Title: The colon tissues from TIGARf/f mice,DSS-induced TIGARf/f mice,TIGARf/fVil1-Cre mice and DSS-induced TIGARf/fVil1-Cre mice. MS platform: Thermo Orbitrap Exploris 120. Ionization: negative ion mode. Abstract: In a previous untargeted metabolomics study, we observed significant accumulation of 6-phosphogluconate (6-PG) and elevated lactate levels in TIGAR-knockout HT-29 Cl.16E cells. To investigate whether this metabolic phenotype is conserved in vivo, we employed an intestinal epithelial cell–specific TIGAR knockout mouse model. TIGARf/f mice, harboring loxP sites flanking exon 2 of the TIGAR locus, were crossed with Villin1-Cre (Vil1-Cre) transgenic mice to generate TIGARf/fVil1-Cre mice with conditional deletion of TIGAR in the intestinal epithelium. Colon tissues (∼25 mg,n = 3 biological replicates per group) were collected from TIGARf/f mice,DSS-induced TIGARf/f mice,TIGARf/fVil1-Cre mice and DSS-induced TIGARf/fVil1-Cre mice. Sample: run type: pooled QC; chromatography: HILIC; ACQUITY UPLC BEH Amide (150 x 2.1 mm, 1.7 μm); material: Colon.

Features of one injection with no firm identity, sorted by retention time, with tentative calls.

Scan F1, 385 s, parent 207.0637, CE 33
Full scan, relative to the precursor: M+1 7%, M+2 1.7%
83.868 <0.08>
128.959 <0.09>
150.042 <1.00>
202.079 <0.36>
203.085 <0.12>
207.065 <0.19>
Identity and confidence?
Tentative composition C7H15N2OS2-. Possibly formed in the source.
Assigned peaks: 150.042 = C5H12NS2- (C2H3NO lost); 207.065 = precursor

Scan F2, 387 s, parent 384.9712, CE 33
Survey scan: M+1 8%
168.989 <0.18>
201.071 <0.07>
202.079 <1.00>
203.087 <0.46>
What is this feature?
Ranked ion formulas (unconfirmed): C16H11Cl2O5S- (score 0.20, explains 68%).

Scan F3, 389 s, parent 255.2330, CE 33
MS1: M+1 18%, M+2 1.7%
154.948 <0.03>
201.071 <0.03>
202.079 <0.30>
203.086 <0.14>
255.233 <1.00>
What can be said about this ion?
Ion C16H31O2-, likely [M-H]- of C16H32O2; structure open.
